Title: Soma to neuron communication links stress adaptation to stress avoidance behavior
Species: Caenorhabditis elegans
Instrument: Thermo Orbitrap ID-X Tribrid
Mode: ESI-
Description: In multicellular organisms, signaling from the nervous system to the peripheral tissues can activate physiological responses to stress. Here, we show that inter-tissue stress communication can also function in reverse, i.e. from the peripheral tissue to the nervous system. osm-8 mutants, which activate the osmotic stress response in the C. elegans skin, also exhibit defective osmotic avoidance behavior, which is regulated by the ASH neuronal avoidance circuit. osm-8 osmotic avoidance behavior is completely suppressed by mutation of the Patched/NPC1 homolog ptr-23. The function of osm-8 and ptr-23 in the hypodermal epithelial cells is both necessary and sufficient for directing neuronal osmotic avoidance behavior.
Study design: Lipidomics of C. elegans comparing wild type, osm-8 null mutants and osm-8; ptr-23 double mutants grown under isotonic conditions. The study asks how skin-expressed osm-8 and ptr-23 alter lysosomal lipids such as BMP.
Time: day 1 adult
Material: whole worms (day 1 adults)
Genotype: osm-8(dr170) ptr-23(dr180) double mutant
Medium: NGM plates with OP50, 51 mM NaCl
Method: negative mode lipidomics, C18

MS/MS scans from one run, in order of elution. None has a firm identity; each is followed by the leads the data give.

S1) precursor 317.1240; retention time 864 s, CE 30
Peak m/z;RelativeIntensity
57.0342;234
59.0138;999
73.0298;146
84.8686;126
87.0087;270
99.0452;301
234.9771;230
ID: Ion formula C14H21O8-; adduct and structure open. This scan alone may not settle the call. The spectrum may be mixed.

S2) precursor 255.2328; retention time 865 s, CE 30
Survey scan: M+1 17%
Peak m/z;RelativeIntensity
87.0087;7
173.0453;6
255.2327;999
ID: Ion formula C16H31O2-; adduct and structure open. This scan alone may not settle the call.

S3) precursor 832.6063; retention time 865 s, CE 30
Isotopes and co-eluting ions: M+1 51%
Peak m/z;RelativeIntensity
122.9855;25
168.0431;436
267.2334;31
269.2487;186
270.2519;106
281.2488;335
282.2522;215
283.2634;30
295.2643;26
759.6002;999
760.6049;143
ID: Best ion formula, uncertain: C45H87NO10P-.

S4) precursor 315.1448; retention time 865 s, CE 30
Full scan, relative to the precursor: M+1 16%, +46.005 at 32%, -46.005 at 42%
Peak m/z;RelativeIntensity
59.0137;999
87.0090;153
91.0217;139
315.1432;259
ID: Ion formula C15H23O7-; adduct and structure open. This scan alone may not settle the call.

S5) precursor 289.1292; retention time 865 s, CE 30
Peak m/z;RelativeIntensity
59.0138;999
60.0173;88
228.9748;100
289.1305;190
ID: Ion formula C13H21O7-; adduct and structure open. This scan alone may not settle the call. The spectrum may be mixed.

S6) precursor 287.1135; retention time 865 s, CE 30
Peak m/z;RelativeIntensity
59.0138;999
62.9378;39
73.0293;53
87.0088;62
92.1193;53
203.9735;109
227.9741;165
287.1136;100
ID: Fragments: 87.0088 C3H3O3-, 73.0293 C3H5O2-, 59.0138 C2H3O2-. Best ion formula, uncertain: C13H19O7-. The spectrum may be mixed.

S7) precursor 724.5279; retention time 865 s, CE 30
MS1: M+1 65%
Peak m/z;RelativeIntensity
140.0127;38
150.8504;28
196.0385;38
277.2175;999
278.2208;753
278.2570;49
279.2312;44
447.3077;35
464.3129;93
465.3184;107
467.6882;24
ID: Probably PE O-36:4, C41H76NO7P, as [M-H]-. This scan alone may not settle the call.

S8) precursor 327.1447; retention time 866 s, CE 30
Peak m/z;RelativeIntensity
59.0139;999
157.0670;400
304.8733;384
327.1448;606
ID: Best ion formula, uncertain: C16H23O7-. This scan alone may not settle the call. The spectrum may be mixed.
